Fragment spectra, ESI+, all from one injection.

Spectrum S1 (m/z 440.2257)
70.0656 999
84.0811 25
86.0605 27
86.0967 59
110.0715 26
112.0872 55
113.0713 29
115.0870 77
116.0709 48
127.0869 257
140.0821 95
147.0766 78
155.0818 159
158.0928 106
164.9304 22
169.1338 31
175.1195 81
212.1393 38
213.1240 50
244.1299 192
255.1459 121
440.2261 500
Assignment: Likely formula C18H29N7O6 ([M+H]+, ion C18H30N7O6+). Likely class: Polypeptides. This scan alone may not settle the call. (p = 0.88). Retention time: 44 s.
Possible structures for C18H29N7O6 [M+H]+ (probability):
N=C(N)NCCCC(NC(=O)C1CCCN1C(=O)CNC(=O)C1CCC(=O)N1)C(=O)O (in silico) (13%)
something else (87%)

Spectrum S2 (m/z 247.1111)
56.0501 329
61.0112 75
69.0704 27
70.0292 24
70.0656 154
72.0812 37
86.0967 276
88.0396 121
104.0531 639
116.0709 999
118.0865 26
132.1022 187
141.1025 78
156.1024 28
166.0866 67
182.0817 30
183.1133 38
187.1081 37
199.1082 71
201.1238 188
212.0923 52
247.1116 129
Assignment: Likely Methionylproline, CSCCC(N)C(=O)N1CCCC1C(=O)O or a close isomer (C10H18N2O3S, [M+H]+). Likely class: Carboxylic acids and derivatives. (p = 0.75). Retention time: 60 s.
Possible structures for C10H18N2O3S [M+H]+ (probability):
Methionylproline, CSCCC(N)C(=O)N1CCCC1C(=O)O (75%)
something else (25%)

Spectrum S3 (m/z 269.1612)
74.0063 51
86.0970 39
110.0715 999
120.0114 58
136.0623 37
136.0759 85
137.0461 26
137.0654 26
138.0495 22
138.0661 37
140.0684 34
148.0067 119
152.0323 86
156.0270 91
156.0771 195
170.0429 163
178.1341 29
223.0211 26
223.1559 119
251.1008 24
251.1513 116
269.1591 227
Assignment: Precursor loses H2O to 251.1513, CH2O2 to 223.1559. Tentatively Histidinyl-Isoleucine, CCC(C)C(NC(=O)C(N)Cc1c[nH]cn1)C(=O)O or a related isomer (C12H20N4O3, [M+H]+). Likely class: Carboxylic acids and derivatives. (p = 0.56). Retention time: 48 s.
Possible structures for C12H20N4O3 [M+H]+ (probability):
Histidinyl-Leucine, CC(C)CC(NC(=O)C(N)Cc1c[nH]cn1)C(=O)O (30%)
Histidinyl-Isoleucine, CCC(C)C(NC(=O)C(N)Cc1c[nH]cn1)C(=O)O (20%)
something else (50%)

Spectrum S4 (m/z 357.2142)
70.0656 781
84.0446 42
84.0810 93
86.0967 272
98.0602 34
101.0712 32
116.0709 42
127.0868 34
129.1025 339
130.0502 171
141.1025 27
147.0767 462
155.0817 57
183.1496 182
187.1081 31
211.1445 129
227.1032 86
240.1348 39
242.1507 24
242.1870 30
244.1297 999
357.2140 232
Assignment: Tentatively Ile-Pro-Gln, CCC(C)C(N)C(=O)N1CCCC1C(=O)NC(CCC(N)=O)C(=O)O or a related isomer (C16H28N4O5, [M+H]+). (p = 0.52). Retention time: 59 s.
Possible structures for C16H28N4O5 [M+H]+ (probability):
Leu-Pro-Gln, CC(C)CC(N)C(=O)N1CCCC1C(=O)NC(CCC(N)=O)C(=O)O (15%)
Ile-Pro-Gln, CCC(C)C(N)C(=O)N1CCCC1C(=O)NC(CCC(N)=O)C(=O)O (12%)
something else (73%)

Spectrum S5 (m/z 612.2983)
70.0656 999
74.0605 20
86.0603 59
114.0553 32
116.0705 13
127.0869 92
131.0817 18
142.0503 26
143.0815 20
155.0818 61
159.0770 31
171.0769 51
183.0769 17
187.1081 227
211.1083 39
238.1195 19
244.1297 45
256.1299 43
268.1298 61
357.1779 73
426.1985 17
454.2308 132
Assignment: Likely formula C26H41N7O10 ([M+H]+, ion C26H42N7O10+). Likely class: Polypeptides. (p = 0.82). Retention time: 66 s.

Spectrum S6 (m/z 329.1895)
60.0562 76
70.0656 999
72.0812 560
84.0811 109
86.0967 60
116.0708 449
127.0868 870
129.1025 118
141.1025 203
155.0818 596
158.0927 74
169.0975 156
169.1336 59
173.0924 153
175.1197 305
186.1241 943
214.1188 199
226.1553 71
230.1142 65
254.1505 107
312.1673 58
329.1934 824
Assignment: By mass alone: 173.0924 C7H13N2O3+, 169.0975 C8H13N2O2+, 155.0818 C7H11N2O2+, 141.1025 C7H13N2O+, 127.0868 C6H11N2O+, 116.0708 C5H10NO2+, 72.0812 C4H10N+, 70.0656 C4H8N+. Commonly read as 70.0656 (proline immonium), though other structures fit. Retention time: 44 s.

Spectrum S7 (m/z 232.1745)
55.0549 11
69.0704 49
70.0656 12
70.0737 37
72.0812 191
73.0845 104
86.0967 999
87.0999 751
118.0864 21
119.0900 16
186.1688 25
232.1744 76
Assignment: Likely formula C11H22N2O3 ([M+H]+, ion C11H23N2O3+). Likely class: Carboxylic acids and derivatives. What was isolated is the M+1 isotope of that ion. (p = 0.93). Retention time: 62 s.

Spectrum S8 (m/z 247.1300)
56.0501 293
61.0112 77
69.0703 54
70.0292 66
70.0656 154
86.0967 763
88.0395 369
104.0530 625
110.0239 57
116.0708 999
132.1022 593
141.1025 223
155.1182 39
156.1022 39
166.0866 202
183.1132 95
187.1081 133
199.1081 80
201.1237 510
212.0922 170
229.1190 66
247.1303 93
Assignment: Precursor loses H2O + NH3 to 212.0922, CH2O2 to 201.1237, C2H4O2 to 187.1081. Tentatively Asp-Ile, CCC(C)C(NC(=O)C(N)CC(=O)O)C(=O)O or a related isomer (C10H18N2O5, [M+H]+). Likely class: Carboxylic acids and derivatives. (p = 0.63). Retention time: 68 s.
Possible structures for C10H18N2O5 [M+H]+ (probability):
Asp-Ile, CCC(C)C(NC(=O)C(N)CC(=O)O)C(=O)O (63%)
aspartylleucine, CC(C)CC(NC(=O)C(N)CC(=O)O)C(=O)O (11%)
something else (26%)

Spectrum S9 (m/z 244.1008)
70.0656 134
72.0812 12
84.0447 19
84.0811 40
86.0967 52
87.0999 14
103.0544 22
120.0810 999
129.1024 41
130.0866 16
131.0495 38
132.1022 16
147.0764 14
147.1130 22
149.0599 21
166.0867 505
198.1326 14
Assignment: By mass alone: 120.0810 C8H10N+, 86.0967 C5H12N+, 70.0656 C4H8N+. Commonly read as 120.0810 (phenylalanine immonium), though other structures fit. Tentative formulas, best first: C11H18NO3S+, score 0.83. If right, neutral C11H17NO3S, [M+H]+. Retention time: 54 s.

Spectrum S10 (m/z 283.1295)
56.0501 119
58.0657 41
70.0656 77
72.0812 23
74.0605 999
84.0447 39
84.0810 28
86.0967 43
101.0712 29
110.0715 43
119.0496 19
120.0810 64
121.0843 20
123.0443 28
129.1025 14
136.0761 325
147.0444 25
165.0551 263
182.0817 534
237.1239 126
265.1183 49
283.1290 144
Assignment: Precursor loses CH2O2 to 237.1239. Likely Thr-Tyr, CC(O)C(N)C(=O)NC(Cc1ccc(O)cc1)C(=O)O or a close isomer (C13H18N2O5, [M+H]+). Likely class: Carboxylic acids and derivatives. (p = 0.76). Retention time: 57 s.
Possible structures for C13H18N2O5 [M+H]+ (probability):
Thr-Tyr, CC(O)C(N)C(=O)NC(Cc1ccc(O)cc1)C(=O)O (76%)
something else (24%)

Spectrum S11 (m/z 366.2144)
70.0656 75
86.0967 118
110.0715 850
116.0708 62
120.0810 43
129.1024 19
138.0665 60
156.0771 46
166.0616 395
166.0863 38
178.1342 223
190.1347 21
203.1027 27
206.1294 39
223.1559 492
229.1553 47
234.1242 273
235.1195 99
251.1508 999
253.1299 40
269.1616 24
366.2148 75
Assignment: Tentatively CC(C)CC(N)C(=O)NC(Cc1cnc[nH]1)C(=O)N1CCCC1C(=O)O or a related isomer (C17H27N5O4, [M+H]+). (p = 0.53). Retention time: 52 s.
Possible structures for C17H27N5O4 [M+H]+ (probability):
CC(C)CC(N)C(=O)NC(Cc1cnc[nH]1)C(=O)N1CCCC1C(=O)O (39%)
CCC(C)C(N)C(=O)NC(Cc1cnc[nH]1)C(=O)N1CCCC1C(=O)O (17%)
something else (44%)

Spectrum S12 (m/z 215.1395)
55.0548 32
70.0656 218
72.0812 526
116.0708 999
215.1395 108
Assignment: Likely Valylproline, CC(C)C(N)C(=O)N1CCCC1C(=O)O or a close isomer (C10H18N2O3, [M+H]+). Likely class: Carboxylic acids and derivatives. (p = 0.77). Retention time: 52 s.
Possible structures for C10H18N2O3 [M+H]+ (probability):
Valylproline, CC(C)C(N)C(=O)N1CCCC1C(=O)O (77%)
something else (23%)

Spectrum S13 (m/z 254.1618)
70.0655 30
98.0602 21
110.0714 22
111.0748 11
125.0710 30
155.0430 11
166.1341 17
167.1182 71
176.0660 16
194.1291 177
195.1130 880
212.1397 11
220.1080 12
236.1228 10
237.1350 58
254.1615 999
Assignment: Tentatively Verpacamide A, NC(N)=NCCCC1NC(=O)C2CCCN2C1=O or a related isomer (C11H19N5O2, [M+H]+). Likely class: Carboxylic acids and derivatives. (p = 0.60). Retention time: 40 s.
Possible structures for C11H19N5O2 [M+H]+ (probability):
Verpacamide A, NC(N)=NCCCC1NC(=O)C2CCCN2C1=O (60%)
something else (40%)

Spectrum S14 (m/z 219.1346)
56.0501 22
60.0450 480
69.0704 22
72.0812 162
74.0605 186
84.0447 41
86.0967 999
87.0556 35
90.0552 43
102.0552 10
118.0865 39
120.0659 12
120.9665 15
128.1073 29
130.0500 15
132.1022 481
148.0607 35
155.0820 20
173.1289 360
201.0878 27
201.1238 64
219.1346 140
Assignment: Precursor loses CH2O2 to 173.1289. Likely formula C9H18N2O4 ([M+H]+, ion C9H19N2O4+). Likely class: Carboxylic acids and derivatives. (p = 0.98). Retention time: 46 s.
Possible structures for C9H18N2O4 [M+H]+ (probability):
Serylleucine, CC(C)CC(NC(=O)C(N)CO)C(=O)O (30%)
Ser-Ile, CCC(C)C(NC(=O)C(N)CO)C(=O)O (13%)
something else (57%)

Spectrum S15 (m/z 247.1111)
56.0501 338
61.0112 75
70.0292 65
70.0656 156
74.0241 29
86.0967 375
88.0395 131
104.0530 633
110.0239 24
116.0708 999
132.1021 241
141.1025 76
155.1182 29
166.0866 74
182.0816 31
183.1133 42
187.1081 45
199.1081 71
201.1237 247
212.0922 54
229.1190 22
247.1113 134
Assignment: Likely Methionylproline, CSCCC(N)C(=O)N1CCCC1C(=O)O or a close isomer (C10H18N2O3S, [M+H]+). Likely class: Carboxylic acids and derivatives. (p = 0.75). Retention time: 69 s.
Possible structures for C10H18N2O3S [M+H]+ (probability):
Methionylproline, CSCCC(N)C(=O)N1CCCC1C(=O)O (75%)
something else (25%)

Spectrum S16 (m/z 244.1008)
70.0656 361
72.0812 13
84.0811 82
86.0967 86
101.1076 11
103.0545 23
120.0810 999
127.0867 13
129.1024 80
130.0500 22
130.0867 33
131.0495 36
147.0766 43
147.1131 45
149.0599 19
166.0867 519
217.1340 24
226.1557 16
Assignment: By mass alone: 120.0810 C8H10N+, 86.0967 C5H12N+, 84.0811 C5H10N+, 70.0656 C4H8N+. Commonly read as 120.0810 (phenylalanine immonium), 70.0656 (proline immonium), though other structures fit. Tentative formulas, best first: C11H18NO3S+, score 0.81. If right, neutral C11H17NO3S, [M+H]+. Retention time: 66 s.

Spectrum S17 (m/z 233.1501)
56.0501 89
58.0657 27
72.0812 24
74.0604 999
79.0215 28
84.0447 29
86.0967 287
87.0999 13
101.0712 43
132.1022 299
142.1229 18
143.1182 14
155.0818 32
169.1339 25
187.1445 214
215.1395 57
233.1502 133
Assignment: Precursor loses CH2O2 to 187.1445. Likely formula C10H20N2O4 ([M+H]+, ion C10H21N2O4+). Likely class: Carboxylic acids and derivatives. (p = 0.99). Retention time: 57 s.
Possible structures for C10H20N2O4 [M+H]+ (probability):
Threonylleucine, CC(C)CC(NC(=O)C(N)C(C)O)C(=O)O (30%)
Thr-Ile, CCC(C)C(NC(=O)C(N)C(C)O)C(=O)O (10%)
something else (60%)

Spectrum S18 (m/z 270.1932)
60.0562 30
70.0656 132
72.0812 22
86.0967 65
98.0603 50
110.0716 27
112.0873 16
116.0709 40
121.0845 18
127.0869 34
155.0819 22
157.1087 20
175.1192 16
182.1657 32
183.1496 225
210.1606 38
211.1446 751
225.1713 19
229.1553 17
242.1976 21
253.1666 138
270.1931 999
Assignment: Precursor loses NH3 to 253.1666. Tentatively cyclo(L-Leu-Arg), CC(C)CC1NC(=O)C(CCCNC(=N)N)NC1=O or a related isomer (C12H23N5O2, [M+H]+). Likely class: Carboxylic acids and derivatives. (p = 0.51). Retention time: 71 s.
Possible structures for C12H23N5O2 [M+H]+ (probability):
cyclo(L-Leu-Arg), CC(C)CC1NC(=O)C(CCCNC(=N)N)NC1=O (36%)
CCC(C)C1NC(=O)C(CCCNC(=N)N)NC1=O (in silico) (8%)
something else (56%)

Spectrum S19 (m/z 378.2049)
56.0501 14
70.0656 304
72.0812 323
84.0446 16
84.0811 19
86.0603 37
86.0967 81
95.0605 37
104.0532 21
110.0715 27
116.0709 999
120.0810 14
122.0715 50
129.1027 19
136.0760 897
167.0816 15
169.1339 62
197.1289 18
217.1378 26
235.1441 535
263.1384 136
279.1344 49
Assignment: Tentatively Tyr-Val-Pro, CC(C)C(NC(=O)C(N)Cc1ccc(O)cc1)C(=O)N1CCCC1C(=O)O or a related isomer (C19H27N3O5, [M+H]+). Likely class: Carboxylic acids and derivatives. (p = 0.52). Retention time: 70 s.
Possible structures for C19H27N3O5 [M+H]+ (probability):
Val-Tyr-Pro, CC(C)C(N)C(=O)NC(Cc1ccc(O)cc1)C(=O)N1CCCC1C(=O)O (27%)
Tyr-Val-Pro, CC(C)C(NC(=O)C(N)Cc1ccc(O)cc1)C(=O)N1CCCC1C(=O)O (20%)
something else (53%)

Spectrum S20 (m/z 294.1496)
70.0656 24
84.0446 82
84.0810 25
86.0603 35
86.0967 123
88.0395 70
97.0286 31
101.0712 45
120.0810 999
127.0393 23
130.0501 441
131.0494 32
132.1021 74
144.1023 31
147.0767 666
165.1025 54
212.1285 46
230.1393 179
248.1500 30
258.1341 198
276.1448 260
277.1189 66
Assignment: By mass alone: 147.0767 C5H11N2O3+, 132.1021 C6H14NO2+, 130.0501 C5H8NO3+, 120.0810 C8H10N+, 88.0395 C3H6NO2+, 86.0967 C5H12N+, 84.0446 C4H6NO+. Commonly read as 120.0810 (phenylalanine immonium), though other structures fit. Retention time: 54 s.

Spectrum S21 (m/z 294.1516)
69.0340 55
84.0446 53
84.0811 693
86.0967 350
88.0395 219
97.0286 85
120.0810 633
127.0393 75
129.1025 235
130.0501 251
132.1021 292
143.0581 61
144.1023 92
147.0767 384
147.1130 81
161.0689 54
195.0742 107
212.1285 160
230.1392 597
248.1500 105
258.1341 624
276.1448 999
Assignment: By mass alone: 144.1023 C7H14NO2+, 132.1021 C6H14NO2+, 120.0810 C8H10N+, 97.0286 C5H5O2+, 88.0395 C3H6NO2+, 86.0967 C5H12N+, 84.0811 C5H10N+, 69.0340 C4H5O+. Commonly read as 120.0810 (phenylalanine immonium), 86.0967 (leucine or isoleucine immonium), 84.0811 (lysine or pipecolate immonium), though other structures fit. Retention time: 45 s.

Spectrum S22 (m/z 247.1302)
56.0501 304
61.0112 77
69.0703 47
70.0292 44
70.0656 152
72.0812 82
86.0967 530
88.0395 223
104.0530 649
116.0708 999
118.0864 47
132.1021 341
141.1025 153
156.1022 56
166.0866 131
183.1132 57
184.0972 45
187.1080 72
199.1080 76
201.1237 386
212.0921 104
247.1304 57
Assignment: Precursor loses H2O + NH3 to 212.0921, CH2O2 to 201.1237. Tentatively Asp-Ile, CCC(C)C(NC(=O)C(N)CC(=O)O)C(=O)O or a related isomer (C10H18N2O5, [M+H]+). Likely class: Carboxylic acids and derivatives. (p = 0.63). Retention time: 62 s.
Possible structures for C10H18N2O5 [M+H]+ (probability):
Asp-Ile, CCC(C)C(NC(=O)C(N)CC(=O)O)C(=O)O (63%)
aspartylleucine, CC(C)CC(NC(=O)C(N)CC(=O)O)C(=O)O (11%)
something else (26%)

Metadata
Organism: Bacteroides thetaiotaomicron
Mass spectrometer: Q Exactive
Preparation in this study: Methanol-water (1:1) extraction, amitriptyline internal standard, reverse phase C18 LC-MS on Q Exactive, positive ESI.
Treatment: IQ
Method: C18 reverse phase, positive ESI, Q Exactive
Dose: 100 uL
Strain: VPI-5482
Time: 24 h
Medium: diluted BHI
Material: culture supernatant
Setting: anaerobic
Extract: methanol-water (1:1)
Title: Bacteroides thetaiotaomicron
Tags: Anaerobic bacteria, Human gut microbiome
